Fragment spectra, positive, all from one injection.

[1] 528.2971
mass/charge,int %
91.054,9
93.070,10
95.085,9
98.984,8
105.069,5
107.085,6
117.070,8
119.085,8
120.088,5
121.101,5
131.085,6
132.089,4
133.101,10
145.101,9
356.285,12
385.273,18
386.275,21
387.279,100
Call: Precursor loses C2H8NO4P to 387.279. By mass alone: 145.101 C11H13+, 133.101 C10H13+, 131.085 C10H11+, 119.085 C9H11+, 117.070 C9H9+, 107.085 C8H11+, 95.085 C7H11+, 93.070 C7H9+, 91.054 C7H7+. Retention 952 s.

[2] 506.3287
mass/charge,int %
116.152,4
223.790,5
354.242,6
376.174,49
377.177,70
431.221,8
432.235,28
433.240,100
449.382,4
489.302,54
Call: Precursor loses NH3 to 489.302. Retention 923 s.

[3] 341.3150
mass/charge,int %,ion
95.085,22,C7H11+
97.101,14,C7H13+
109.101,20,C8H13+
121.100,12,C9H13+
123.116,15,C9H15+
127.111,15,C8H15O+
135.116,13,C10H15+
233.225,24,C17H29+
243.208,17,
261.220,43,
263.235,14,
278.247,12,C18H32NO+ loss of C2H9NO
279.231,100,
281.246,13,C18H33O2+ loss of C2H8N2
296.257,33,C18H34NO2+ loss of C2H7N
299.257,40,
323.305,41,C20H39N2O+ loss of H2O
324.985,14,
Call: Ion formula probably C20H41N2O2+. A better scan would help confirm this. (p = 0.76). Retention 898 s.

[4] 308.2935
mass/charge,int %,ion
95.085,20,C7H11+
97.101,12,C7H13+
109.101,19,C8H13+
111.117,8,C8H15+
114.091,10,C6H12NO+
121.101,12,C9H13+
123.117,14,C9H15+
128.107,10,C7H14NO+
133.101,8,C10H13+
135.117,11,C10H15+
137.132,9,C10H17+
142.122,8,C8H16NO+
149.132,9,C11H17+
161.132,9,C12H17+
175.148,9,
273.257,67,C20H33+ loss of H2O + NH3
291.268,96,C20H35O+ loss of NH3
308.294,100,precursor
Call: Likely the lipid FA 20:2 amide (C20H37NO, [M+H]+). (p = 0.88). Retention 969 s.

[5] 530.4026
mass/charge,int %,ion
95.085,13,C7H11+
103.039,99,C4H7O3+
119.085,18,C9H11+
121.064,29,C8H9O+
133.085,100,
147.080,10,C10H11O+
157.049,23,C7H9O4+
165.090,57,C10H13O2+
177.112,29,
203.178,26,C15H23+
209.116,26,C12H17O3+
247.204,22,C17H27O+
269.226,15,C20H29+
291.231,62,C19H31O2+
359.205,98,C18H31O7+
389.267,75,
485.346,40,C27H49O7+ loss of C2H7N
530.403,63,precursor
Call: C29H56NO7+; most likely C29H52O7 as [M+NH4]+. No structure assigned. (p = 0.71). Retention 979 s.
Chance of each structure for C29H52O7 [M+NH4]+: CCCCCCCCCc1ccc(OCCOCCOCCOCCOCCOCCOCC)cc1 0.07; CCCCCCCCCCCc1ccc(OCCOCCOCCOCCOCCOCCO)cc1 (in silico) 0.03; CC(C)OCCOCCOCCOCCOCCOCCOc1ccc(C(C)(C)CC(C)(C)C)cc1 (in silico) 0.03; other 0.87

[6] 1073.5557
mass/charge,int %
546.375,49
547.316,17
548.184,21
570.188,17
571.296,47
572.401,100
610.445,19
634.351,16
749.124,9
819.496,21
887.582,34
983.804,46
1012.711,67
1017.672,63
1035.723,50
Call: Ion formula probably C54H88N2NaO14P2+. This ion alone may not settle the call. Some main peaks are unassigned, so the spectrum may be mixed. Retention 911 s.

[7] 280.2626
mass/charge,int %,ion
95.085,20,C7H11+
97.101,9,C7H13+
109.101,19,C8H13+
114.091,10,C6H12NO+
121.101,10,C9H13+
123.117,14,C9H15+
128.107,9,C7H14NO+
133.101,9,C10H13+
135.117,9,C10H15+
147.117,9,C11H15+
149.132,11,C11H17+
161.132,10,
163.148,10,C12H19+
165.163,10,C12H21+
179.179,9,C13H23+
245.226,67,C18H29+ loss of H2O + NH3
263.237,84,C18H31O+ loss of NH3
280.263,100,precursor
Call: A weak lead: FA 18:2 amide, C18H33NO, [M+H]+. (p = 0.65). Retention 947 s.

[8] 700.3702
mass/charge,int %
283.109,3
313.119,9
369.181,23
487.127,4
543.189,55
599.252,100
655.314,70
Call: Precursor loses C2H7N to 655.314. Formula candidates: C42H49F3N3O3+ (score 0.84, explains 100%). Top candidate: [M+H]+ of C42H48F3N3O3. Under C42H49F3N3O3+: peaks explained: 655.314 C40H42F3N2O3+, 599.252 C36H34F3N2O3+, 543.189 C32H26F3N2O3+, 369.181 C24H24F3+, 313.119 C20H16F3+. Retention 914 s.

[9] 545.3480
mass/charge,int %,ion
104.107,50,C5H14NO+
105.110,10,
124.998,2,
184.073,100,C5H15NO4P+
185.076,14,
263.037,3,
361.261,2,
375.158,7,
431.219,2,
487.297,2,
504.308,2,
527.334,5,
532.345,3,
545.343,9,
Call: Ion formula probably C31H50N2O4P+. This ion alone may not settle the call. (p = 0.50). Retention 924 s.

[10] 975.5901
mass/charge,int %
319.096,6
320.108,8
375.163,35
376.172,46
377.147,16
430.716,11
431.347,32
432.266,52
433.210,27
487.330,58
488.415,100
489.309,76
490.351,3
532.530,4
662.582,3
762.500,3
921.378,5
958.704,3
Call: Ion formula probably C58H87O8P2+. What was isolated is the M+2 isotope of that ion. (p = 0.71). Retention 933 s.

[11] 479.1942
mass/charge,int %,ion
117.010,59,
127.015,56,C2H8O4P+
147.020,41,C5H8O3P+
159.020,3,
165.031,13,C5H10O4P+
179.046,31,C6H12O4P+
188.970,3,
195.041,10,C6H12O5P+
206.981,6,C2H9O7P2+
209.057,21,C7H14O5P+
211.051,8,C10H12O3P+
227.067,12,
243.017,27,C6H13O6P2+
273.028,100,C7H15O7P2+
323.176,11,C18H28O3P+
338.276,9,
353.187,18,C19H30O4P+
479.193,15,precursor
Call: C21H37O8P2+; most likely C21H36O8P2 as [M+H]+. No structure assigned. (p = 0.81). Retention 951 s.
Chance of each structure for C21H36O8P2 [M+H]+: COP(=O)(OC)OCC1(CO)COP(Oc2ccc(C(C)(C)C)cc2C(C)(C)C)OC1 (in silico) 0.13; other 0.87

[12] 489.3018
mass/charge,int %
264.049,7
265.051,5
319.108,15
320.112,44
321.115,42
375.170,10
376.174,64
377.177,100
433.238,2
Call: Ion formula probably C29H44O4P+. What was isolated is the M+2 isotope of that ion. Retention 935 s.

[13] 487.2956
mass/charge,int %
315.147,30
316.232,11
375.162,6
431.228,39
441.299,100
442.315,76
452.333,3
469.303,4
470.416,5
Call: Ion formula probably C29H44O4P+. A better scan would help confirm this. Some main peaks are unassigned, so the spectrum may be mixed. Retention 988 s.

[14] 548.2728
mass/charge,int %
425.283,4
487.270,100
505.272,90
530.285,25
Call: Composition C27H44NNaO7P+; not identified further. A better scan would help confirm this. Retention 948 s.

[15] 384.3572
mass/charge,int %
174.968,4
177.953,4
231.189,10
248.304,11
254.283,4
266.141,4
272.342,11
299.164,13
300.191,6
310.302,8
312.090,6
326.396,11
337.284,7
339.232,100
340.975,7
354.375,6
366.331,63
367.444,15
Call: Ion formula probably C22H46N3O2+. A better scan would help confirm this. Some main peaks are unassigned, so the spectrum may be mixed. Retention 1001 s.

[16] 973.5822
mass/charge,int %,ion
319.108,11,C17H20O4P+
375.171,100,C21H28O4P+
431.234,39,C25H36O4P+
487.297,5,
Call: Ion formula probably C58H87O8P2+. (p = 0.83). Retention 925 s.
Chance of each structure for C29H43O4P [2M+H]+: CC(C)(C)c1cc2c(c(C(C)(C)C)c1)OP(=O)(O)Oc1c(cc(C(C)(C)C)cc1C(C)(C)C)C2 0.30; other 0.70

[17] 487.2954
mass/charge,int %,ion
319.108,20,C17H20O4P+
375.171,100,C21H28O4P+
431.233,14,C25H36O4P+ loss of C4H8
Call: [M+H]+ of C29H43O4P; best candidate, uncertain: CC(C)(C)c1cc2c(c(C(C)(C)C)c1)OP(=O)(O)Oc1c(cc(C(C)(C)C)cc1C(C)(C)C)C2. Likely class: Organic phosphoric acids and derivatives. (p = 0.54). Retention 922 s.
Chance of each structure for C29H43O4P [M+H]+: CC(C)(C)c1cc2c(c(C(C)(C)C)c1)OP(=O)(O)Oc1c(cc(C(C)(C)C)cc1C(C)(C)C)C2 0.54; CC(C)(C)c1ccc2c(C(C)(C)C)c1Cc1c(C(C)(C)C)ccc(c1C(C)(C)C)OP(=O)(O)O2 0.04; COP1(=O)Oc2c(cc(C(C)(C)C)cc2C(C)(C)C)-c2cc(C(C)(C)C)cc(C(C)(C)C)c2O1 0.04; CC(C)(C)c1cc2c(c(C(C)(C)C)c1)Cc1c(cc(C(C)(C)C)cc1C(C)(C)C)OP(=O)(O)O2 0.04; other 0.34

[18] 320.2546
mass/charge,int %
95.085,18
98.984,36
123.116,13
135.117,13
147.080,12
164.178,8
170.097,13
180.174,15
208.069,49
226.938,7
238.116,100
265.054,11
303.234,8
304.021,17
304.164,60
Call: Composition C18H35NNaO2+; not identified further. This ion alone may not settle the call. Some main peaks are unassigned, so the spectrum may be mixed. Retention 981 s.

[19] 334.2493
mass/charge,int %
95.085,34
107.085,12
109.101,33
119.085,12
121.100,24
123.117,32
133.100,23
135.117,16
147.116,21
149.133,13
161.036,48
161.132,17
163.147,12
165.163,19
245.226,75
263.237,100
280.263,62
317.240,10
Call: By mass alone: 165.163 C12H21+, 163.147 C12H19+, 161.132 C12H17+, 149.133 C11H17+, 147.116 C11H15+, 135.117 C10H15+, 123.117 C9H15+, 121.100 C9H13+, 119.085 C9H11+, 109.101 C8H13+, 107.085 C8H11+, 95.085 C7H11+. Retention 916 s.

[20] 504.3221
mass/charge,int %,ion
319.108,6,C17H20O4P+
375.170,100,C21H28O4P+
431.233,65,C25H36O4P+ loss of C4H11N
487.295,18,C29H44O4P+ loss of NH3
Call: Ion formula probably C29H47NO4P+. (p = 0.59). Retention 921 s.
Chance of each structure for C29H43O4P [M+NH4]+: CC(C)(C)c1cc2c(c(C(C)(C)C)c1)OP(=O)(O)Oc1c(cc(C(C)(C)C)cc1C(C)(C)C)C2 0.47; other 0.53

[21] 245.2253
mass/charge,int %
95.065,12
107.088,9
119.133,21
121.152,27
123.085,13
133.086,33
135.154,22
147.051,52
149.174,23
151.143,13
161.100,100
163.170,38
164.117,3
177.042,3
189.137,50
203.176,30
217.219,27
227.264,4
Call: Composition C18H29+; not identified further. A better scan would help confirm this. Some main peaks are unassigned, so the spectrum may be mixed. Retention 940 s.

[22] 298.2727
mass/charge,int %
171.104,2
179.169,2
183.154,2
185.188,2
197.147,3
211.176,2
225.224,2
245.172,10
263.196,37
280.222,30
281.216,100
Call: Composition C18H36NO2+; not identified further. A better scan would help confirm this. Some main peaks are unassigned, so the spectrum may be mixed. Retention 935 s.

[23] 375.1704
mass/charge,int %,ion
263.046,48,C13H12O4P+
319.109,100,C17H20O4P+ loss of C4H8
375.171,54,precursor
Call: Ion formula probably C21H28O4P+. Possibly formed in the source. (p = 0.63). Retention 922 s.

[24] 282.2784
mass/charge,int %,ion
95.085,5,C7H11+
97.101,8,C7H13+
100.076,4,C5H10NO+
109.101,5,C8H13+
111.117,5,C8H15+
114.091,6,C6H12NO+
121.101,4,C9H13+
123.117,4,C9H15+
128.107,5,C7H14NO+
135.117,6,C10H15+
142.122,4,C8H16NO+
149.132,6,C11H17+
156.138,3,C9H18NO+
163.148,4,
177.164,3,
247.243,24,C18H31+ loss of H2O + NH3
265.253,23,C18H33O+ loss of NH3
282.279,100,precursor
Call: A weak lead: FA 18:1 amide, C18H35NO, [M+H]+. (p = 0.50). Retention 949 s.

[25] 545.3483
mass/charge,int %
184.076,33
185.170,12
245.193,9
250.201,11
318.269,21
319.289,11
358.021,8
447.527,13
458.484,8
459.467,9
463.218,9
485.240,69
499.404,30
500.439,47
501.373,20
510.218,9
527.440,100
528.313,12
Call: Ion formula probably C31H50N2O4P+. This ion alone may not settle the call. Retention 997 s.

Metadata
Organism: Mus musculus
MS platform: LTQ Orbitrap Velos
Study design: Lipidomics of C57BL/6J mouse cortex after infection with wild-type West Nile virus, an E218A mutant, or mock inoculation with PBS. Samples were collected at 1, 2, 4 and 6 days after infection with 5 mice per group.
Run details: extract: MPLEx chloroform/methanol, lipid phase; treatment: mock (PBS); strain: C57BL/6J; material: brain cortex; method: LC-MS/MS lipidomics, positive mode, C18 150 mm; time: 6 days
Project: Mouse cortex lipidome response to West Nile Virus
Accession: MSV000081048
